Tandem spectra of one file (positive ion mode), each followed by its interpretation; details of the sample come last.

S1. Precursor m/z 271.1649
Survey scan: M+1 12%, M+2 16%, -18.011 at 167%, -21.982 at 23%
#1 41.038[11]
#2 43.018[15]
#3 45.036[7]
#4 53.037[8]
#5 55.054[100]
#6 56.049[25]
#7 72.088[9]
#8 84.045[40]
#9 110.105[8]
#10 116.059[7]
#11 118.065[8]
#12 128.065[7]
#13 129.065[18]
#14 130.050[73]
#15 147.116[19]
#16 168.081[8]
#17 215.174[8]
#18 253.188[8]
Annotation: Fragments with one fitting formula: 147.116 C11H15+, 129.065 C5H9N2O2+, 55.054 C4H7+, 43.018 C2H3O+, 41.038 C3H5+. Observed at 8.7 min. Collision energy 20.

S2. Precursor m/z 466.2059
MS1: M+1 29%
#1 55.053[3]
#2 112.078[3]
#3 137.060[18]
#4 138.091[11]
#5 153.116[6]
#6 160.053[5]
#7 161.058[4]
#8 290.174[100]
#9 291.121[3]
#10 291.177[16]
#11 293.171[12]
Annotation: Tentative composition C23H32NO9+. A better scan would help confirm this. Observed at 8.7 min. Collision energy 20.
Fragment ions: 137.060: C8H9O2+; 138.091: C8H12NO+; 290.174: C17H24NO3+

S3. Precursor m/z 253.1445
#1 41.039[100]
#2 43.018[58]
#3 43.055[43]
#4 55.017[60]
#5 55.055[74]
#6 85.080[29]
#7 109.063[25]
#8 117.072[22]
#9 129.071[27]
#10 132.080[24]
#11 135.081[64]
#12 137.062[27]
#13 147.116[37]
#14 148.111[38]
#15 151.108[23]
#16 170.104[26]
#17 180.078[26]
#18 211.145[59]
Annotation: Fragments with one fitting formula: 148.111 C10H14N+, 147.116 C11H15+, 55.055 C4H7+, 55.017 C3H3O+, 43.018 C2H3O+, 41.039 C3H5+. The spectrum may be mixed. Observed at 8.7 min. Collision energy 20.

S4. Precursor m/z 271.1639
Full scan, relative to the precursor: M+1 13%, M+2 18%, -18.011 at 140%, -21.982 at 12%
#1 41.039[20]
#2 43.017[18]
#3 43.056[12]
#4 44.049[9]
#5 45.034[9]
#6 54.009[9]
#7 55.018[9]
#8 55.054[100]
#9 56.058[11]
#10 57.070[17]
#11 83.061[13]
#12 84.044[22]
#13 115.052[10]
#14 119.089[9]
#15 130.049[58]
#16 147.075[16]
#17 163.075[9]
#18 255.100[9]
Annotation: Fragments with one fitting formula: 147.075 C5H11N2O3+, 130.049 C5H8NO3+, 84.044 C4H6NO+, 57.070 C4H9+, 55.054 C4H7+, 55.018 C3H3O+, 44.049 C2H6N+, 43.017 C2H3O+. Commonly read as 84.044 (glutamate or glutamine fragment), though other structures fit. Observed at 8.7 min. Collision energy 20.

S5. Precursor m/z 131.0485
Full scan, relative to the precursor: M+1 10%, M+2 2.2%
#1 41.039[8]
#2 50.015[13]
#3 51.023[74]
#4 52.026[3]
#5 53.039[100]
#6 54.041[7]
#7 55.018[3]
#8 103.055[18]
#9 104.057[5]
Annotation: Composition C9H7O+; not identified further. May be an in-source fragment. Observed at 8.6 min. Collision energy 20.

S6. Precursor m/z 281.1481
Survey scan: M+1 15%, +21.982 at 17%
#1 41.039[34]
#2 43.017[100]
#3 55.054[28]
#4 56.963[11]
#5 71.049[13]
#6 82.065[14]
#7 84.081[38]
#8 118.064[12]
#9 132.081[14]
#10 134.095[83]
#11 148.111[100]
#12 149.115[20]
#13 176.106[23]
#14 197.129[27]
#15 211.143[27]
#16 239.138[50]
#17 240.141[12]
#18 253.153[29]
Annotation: Composition C14H21N2O4+; not identified further. A better scan would help confirm this. Observed at 8.6 min. Collision energy 20.
Fragment ions: 41.039: C3H5+; 43.017: C2H3O+; 55.054: C4H7+; 71.049: C4H7O+; 82.065: C5H8N+; 84.081: C5H10N+; 118.064: C8H8N+; 132.081: C9H10N+; 134.095: C9H12N+; 148.111: C10H14N+; 176.106: C11H14NO+; 197.129: C10H17N2O2+ (loss of C4H4O2); 211.143: C11H19N2O2+ (loss of C3H2O2); 239.138: C12H19N2O3+ (loss of C2H2O); 253.153: C13H21N2O3+ (loss of CO)
Chance of each structure for C14H20N2O4 [M+H]+: CC(=O)NC(CCCCn1c(C)ccc1C=O)C(=O)O (in silico) (0.12); CC(=O)NC1C=CC(CCC(NC(C)=O)C(=O)O)C=C1 (0.08); CC(=O)NC(CCCCn1cccc1C(C)=O)C(=O)O (in silico) (0.04); something else (0.76)

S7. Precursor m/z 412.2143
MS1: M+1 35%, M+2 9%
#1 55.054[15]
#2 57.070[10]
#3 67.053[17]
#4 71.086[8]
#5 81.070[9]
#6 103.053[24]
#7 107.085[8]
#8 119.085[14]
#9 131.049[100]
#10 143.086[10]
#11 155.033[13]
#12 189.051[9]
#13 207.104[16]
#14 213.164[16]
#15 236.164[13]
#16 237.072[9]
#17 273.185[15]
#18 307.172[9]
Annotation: Fragments with one fitting formula: 119.085 C9H11+, 107.085 C8H11+, 71.086 C5H11+, 57.070 C4H9+, 55.054 C4H7+. Observed at 8.6 min. Collision energy 20.

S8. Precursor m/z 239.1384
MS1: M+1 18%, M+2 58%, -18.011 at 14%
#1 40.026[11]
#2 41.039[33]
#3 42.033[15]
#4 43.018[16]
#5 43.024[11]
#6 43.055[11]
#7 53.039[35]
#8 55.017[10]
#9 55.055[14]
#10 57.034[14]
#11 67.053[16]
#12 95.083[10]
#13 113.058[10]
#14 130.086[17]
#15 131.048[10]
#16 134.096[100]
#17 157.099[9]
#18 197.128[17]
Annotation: Likely formula C12H18N2O3 ([M+H]+, ion C12H19N2O3+). A better scan would help confirm this. Observed at 8.6 min. Collision energy 20.
Fragment ions: 41.039: C3H5+; 42.033: C2H4N+; 43.018: C2H3O+; 43.055: C3H7+; 53.039: C4H5+; 55.017: C3H3O+; 55.055: C4H7+; 67.053: C5H7+; 130.086: C6H12NO2+; 131.048: C9H7O+; 134.096: C9H12N+; 197.128: C10H17N2O2+ (loss of C2H2O)
Chance of each structure for C12H18N2O3 [M+H]+: CC(=O)NC(CCCCn1cccc1)C(=O)O (in silico) (0.10); CC(=O)c1cccn1CCCCC(N)C(=O)O (in silico) (0.05); something else (0.85)

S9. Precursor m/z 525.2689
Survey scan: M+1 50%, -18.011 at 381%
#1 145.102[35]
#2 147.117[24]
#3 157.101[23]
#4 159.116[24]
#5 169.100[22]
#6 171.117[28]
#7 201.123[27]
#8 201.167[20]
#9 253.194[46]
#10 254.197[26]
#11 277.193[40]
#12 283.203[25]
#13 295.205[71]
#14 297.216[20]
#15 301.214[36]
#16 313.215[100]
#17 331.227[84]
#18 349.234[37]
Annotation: Tentative composition C27H41O10+. A better scan would help confirm this. Observed at 8.7 min. Collision energy 20.
Fragment ions: 145.102: C11H13+; 147.117: C11H15+; 157.101: C12H13+; 159.116: C12H15+; 169.100: C13H13+; 171.117: C13H15+; 253.194: C19H25+; 295.205: C21H27O+; 313.215: C21H29O2+; 331.227: C21H31O3+

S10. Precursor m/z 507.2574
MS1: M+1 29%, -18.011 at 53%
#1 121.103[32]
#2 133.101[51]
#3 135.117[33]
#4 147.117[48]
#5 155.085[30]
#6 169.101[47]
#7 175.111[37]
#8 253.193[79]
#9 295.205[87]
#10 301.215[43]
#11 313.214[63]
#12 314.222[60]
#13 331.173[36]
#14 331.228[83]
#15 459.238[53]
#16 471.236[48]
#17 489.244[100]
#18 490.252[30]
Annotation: Tentative composition C27H39O9+. Observed at 8.7 min. Collision energy 20.

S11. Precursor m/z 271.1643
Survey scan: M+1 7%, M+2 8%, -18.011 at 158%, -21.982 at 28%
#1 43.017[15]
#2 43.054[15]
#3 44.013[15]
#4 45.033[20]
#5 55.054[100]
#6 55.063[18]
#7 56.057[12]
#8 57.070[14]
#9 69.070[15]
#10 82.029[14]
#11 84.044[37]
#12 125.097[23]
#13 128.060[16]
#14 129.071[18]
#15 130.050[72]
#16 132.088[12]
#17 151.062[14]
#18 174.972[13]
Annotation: A weak lead: FA 8:1 amide of glutamine, C13H22N2O4, [M+H]+. A better scan would help confirm this. Observed at 8.7 min. Collision energy 20.
Fragment ions: 43.017: C2H3O+; 43.054: C3H7+; 44.013: CH2NO+; 45.033: C2H5O+; 55.054: C4H7+; 57.070: C4H9+; 69.070: C5H9+; 82.029: C4H4NO+; 84.044: C4H6NO+; 130.050: C5H8NO3+; 151.062: C8H9NO2+•

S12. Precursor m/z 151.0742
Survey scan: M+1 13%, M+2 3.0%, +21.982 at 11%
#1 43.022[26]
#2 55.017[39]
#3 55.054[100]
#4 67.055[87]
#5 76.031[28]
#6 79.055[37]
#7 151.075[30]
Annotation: Composition C9H11O2+; not identified further. A better scan would help confirm this. Observed at 8.6 min. Collision energy 20.
Fragment ions: 55.017: C3H3O+ (loss of C6H8O); 55.054: C4H7+ (loss of C5H4O2); 67.055: C5H7+ (loss of C4H4O2); 76.031: C6H4+•; 151.075: C9H11O2+ precursor

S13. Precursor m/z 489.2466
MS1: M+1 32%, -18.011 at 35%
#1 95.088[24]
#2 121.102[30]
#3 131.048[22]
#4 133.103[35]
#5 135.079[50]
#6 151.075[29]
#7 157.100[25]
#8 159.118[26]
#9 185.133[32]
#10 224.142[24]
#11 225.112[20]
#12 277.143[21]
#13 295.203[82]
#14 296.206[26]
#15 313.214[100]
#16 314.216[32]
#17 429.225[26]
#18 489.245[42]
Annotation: Tentative composition C27H37O8+. Observed at 8.7 min. Collision energy 20.

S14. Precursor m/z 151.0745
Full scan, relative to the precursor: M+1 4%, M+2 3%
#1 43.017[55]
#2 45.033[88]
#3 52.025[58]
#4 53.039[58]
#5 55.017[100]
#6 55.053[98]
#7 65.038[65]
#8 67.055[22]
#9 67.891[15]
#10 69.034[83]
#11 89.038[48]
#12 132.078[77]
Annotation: Composition C9H11O2+; not identified further. A better scan would help confirm this. Observed at 8.7 min. Collision energy 20.
Fragment ions: 43.017: C2H3O+; 45.033: C2H5O+; 53.039: C4H5+ (loss of C5H6O2); 55.017: C3H3O+ (loss of C6H8O); 55.053: C4H7+ (loss of C5H4O2); 65.038: C5H5+ (loss of C4H6O2); 67.055: C5H7+ (loss of C4H4O2); 69.034: C4H5O+ (loss of C5H6O); 89.038: C7H5+ (loss of C2H6O2)

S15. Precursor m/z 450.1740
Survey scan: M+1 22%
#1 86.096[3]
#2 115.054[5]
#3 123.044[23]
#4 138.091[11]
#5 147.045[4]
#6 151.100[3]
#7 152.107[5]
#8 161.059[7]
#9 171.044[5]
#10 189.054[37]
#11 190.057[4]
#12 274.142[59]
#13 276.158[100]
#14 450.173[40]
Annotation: Likely formula C22H27NO9 ([M+H]+, ion C22H28NO9+). Observed at 8.7 min. Collision energy 20.
Fragment ions: 115.054: C9H7+; 123.044: C7H7O2+; 138.091: C8H12NO+; 152.107: C9H14NO+; 161.059: C10H9O2+; 171.044: C11H7O2+; 189.054: C11H9O3+; 274.142: C16H20NO3+; 276.158: C16H22NO3+; 450.173: C22H28NO9+ precursor

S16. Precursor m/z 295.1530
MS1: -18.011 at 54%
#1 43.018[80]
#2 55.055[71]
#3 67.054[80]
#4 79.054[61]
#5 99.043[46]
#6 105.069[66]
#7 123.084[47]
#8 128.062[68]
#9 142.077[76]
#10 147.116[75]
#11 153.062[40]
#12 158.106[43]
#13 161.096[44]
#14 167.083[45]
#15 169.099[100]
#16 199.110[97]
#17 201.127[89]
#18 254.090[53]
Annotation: Tentative composition C16H23O5+. Observed at 8.7 min. Collision energy 20.

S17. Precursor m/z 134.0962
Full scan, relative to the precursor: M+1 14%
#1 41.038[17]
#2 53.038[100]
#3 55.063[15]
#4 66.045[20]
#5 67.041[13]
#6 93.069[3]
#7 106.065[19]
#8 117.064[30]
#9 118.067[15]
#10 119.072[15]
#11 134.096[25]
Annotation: Tentative composition C9H12N+. A better scan would help confirm this. Observed at 8.7 min. Collision energy 20.
Fragment ions: 41.038: C3H5+ (loss of C6H7N); 53.038: C4H5+ (loss of C5H7N); 106.065: C7H8N+ (loss of C2H4); 119.072: C8H9N+•; 134.096: C9H12N+ precursor
Chance of each structure for C9H11N [M+H]+: Tetrahydroisoquinoline, c1ccc2c(c1)CCNC2 (0.28); something else (0.72)

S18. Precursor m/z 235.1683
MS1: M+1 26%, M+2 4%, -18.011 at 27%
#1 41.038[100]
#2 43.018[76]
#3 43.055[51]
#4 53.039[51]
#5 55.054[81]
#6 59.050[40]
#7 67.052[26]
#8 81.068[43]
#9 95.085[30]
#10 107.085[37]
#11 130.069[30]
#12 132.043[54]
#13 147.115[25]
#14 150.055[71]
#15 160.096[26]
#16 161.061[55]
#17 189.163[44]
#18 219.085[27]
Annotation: Composition C15H23O2+; not identified further. Observed at 8.7 min. Collision energy 20.

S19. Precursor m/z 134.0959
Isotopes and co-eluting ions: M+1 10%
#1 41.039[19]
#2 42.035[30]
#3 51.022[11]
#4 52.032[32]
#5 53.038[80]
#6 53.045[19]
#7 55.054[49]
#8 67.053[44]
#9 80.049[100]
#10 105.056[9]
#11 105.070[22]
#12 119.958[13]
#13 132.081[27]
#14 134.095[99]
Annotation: Tentative composition C9H12N+. May be an in-source fragment. Observed at 8.7 min. Collision energy 20.
Fragment ions: 41.039: C3H5+ (loss of C6H7N); 51.022: C4H3+ (loss of C5H9N); 53.038: C4H5+ (loss of C5H7N); 55.054: C4H7+ (loss of C5H5N); 67.053: C5H7+ (loss of C4H5N); 80.049: C5H6N+ (loss of C4H6); 105.070: C8H9+ (loss of CH3N); 134.095: C9H12N+ precursor

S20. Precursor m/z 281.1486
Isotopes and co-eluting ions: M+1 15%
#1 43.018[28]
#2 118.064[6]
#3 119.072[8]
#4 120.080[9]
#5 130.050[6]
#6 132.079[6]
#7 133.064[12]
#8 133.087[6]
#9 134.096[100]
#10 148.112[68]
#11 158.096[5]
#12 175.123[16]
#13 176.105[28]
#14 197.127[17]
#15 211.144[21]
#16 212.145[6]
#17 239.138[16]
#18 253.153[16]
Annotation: Composition C14H21N2O4+; not identified further. Likely class: Carboxylic acids and derivatives. A better scan would help confirm this. Observed at 8.7 min. Collision energy 20.
Fragment ions: 43.018: C2H3O+; 118.064: C8H8N+; 120.080: C8H10N+; 130.050: C5H8NO3+; 132.079: C9H10N+; 133.064: C9H9O+; 134.096: C9H12N+; 148.112: C10H14N+; 158.096: C11H12N+; 175.123: C11H15N2+; 197.127: C10H17N2O2+ (loss of C4H4O2); 211.144: C11H19N2O2+ (loss of C3H2O2); 239.138: C12H19N2O3+ (loss of C2H2O); 253.153: C13H21N2O3+ (loss of CO)
Chance of each structure for C14H20N2O4 [M+H]+: CC(=O)NC(CCCCn1c(C)ccc1C=O)C(=O)O (in silico) (0.12); CC(=O)NC1C=CC(CCC(NC(C)=O)C(=O)O)C=C1 (0.08); CC(=O)NC(CCCCn1cccc1C(C)=O)C(=O)O (in silico) (0.04); something else (0.76)

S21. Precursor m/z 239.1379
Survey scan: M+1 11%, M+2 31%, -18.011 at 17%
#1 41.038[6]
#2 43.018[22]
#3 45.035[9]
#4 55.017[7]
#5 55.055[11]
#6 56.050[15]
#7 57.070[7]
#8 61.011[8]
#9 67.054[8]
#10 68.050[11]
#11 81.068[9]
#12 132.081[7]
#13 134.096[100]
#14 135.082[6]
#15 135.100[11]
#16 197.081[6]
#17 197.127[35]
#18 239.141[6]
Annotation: Likely formula C12H18N2O3 ([M+H]+, ion C12H19N2O3+). Likely class: Carboxylic acids and derivatives. Observed at 8.6 min. Collision energy 20.
Fragment ions: 41.038: C3H5+; 43.018: C2H3O+; 55.017: C3H3O+; 57.070: C4H9+; 67.054: C5H7+; 68.050: C4H6N+; 132.081: C9H10N+; 134.096: C9H12N+; 197.127: C10H17N2O2+ (loss of C2H2O)
Chance of each structure for C12H18N2O3 [M+H]+: CC(=O)NC(CCCCn1cccc1)C(=O)O (in silico) (0.12); CC(=O)c1cccn1CCCCC(N)C(=O)O (in silico) (0.07); something else (0.81)

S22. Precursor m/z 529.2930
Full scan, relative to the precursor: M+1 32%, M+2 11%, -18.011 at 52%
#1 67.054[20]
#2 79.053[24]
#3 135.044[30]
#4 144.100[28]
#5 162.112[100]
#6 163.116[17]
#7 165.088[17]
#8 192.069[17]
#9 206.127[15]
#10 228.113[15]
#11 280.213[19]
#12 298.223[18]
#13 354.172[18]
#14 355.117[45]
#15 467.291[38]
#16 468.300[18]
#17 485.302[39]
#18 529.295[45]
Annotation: Fragments with one fitting formula: 162.112 C7H16NO3+, 67.054 C5H7+. Observed at 8.7 min. Collision energy 20.

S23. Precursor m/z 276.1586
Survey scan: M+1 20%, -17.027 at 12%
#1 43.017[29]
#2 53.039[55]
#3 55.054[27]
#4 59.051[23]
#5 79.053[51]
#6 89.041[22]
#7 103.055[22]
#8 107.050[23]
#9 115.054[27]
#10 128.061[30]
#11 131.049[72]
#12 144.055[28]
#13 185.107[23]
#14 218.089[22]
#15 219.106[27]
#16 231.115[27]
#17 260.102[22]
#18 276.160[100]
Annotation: Candidate ion formulas, none certain: C16H22NO3+ (score 0.71, explains 50%). If right, neutral C16H21NO3, [M+H]+. Under C16H22NO3+: assigned ions: 131.049 C9H7O+, 115.054 C9H7+, 107.050 C7H7O+, 79.053 C6H7+, 55.054 C4H7+, 53.039 C4H5+, 43.017 C2H3O+. Observed at 8.7 min. Collision energy 20.

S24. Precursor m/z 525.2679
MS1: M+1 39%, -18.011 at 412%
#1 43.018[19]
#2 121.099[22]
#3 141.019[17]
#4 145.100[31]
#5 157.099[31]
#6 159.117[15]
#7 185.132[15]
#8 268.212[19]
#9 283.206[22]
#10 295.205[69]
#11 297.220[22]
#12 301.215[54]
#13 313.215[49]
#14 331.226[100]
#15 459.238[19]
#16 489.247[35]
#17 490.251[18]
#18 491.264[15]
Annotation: Tentative composition C27H41O10+. Observed at 8.7 min. Collision energy 20.
Fragment ions: 43.018: C2H3O+; 145.100: C11H13+; 159.117: C12H15+; 185.132: C14H17+; 295.205: C21H27O+; 297.220: C21H29O+; 301.215: C20H29O2+; 313.215: C21H29O2+; 331.226: C21H31O3+; 489.247: C27H37O8+ (loss of 2 H2O)
Chance of each structure for C27H40O10 [M+H]+: CC12CC(=O)C3C(CCC4CC(OC5OC(C(=O)O)C(O)C(O)C5O)CCC43C)C1CCC2C(=O)CO (0.37); something else (0.63)

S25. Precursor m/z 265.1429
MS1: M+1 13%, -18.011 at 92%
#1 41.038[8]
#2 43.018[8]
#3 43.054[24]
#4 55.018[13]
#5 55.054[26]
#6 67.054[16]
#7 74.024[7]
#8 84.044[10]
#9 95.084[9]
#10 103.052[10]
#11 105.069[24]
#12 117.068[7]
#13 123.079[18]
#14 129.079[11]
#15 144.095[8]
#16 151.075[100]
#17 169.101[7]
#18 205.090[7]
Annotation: Tentative composition C15H21O4+. Observed at 8.7 min. Collision energy 20.
Fragment ions: 41.038: C3H5+; 43.018: C2H3O+; 43.054: C3H7+; 55.018: C3H3O+; 55.054: C4H7+; 67.054: C5H7+; 105.069: C8H9+; 123.079: C8H11O+; 151.075: C9H11O2+; 169.101: C13H13+ (loss of C2H8O4)
Chance of each structure for C15H20O4 [M+H]+: Gamma-CEHC, Cc1c(O)cc2c(c1C)OC(C)(CCC(=O)O)CC2 (0.16); something else (0.84)

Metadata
Species: Homo sapiens
MS platform: Bruker TIMS tof MS
Extract: FASP residue (concentrate)
Material: urine
Run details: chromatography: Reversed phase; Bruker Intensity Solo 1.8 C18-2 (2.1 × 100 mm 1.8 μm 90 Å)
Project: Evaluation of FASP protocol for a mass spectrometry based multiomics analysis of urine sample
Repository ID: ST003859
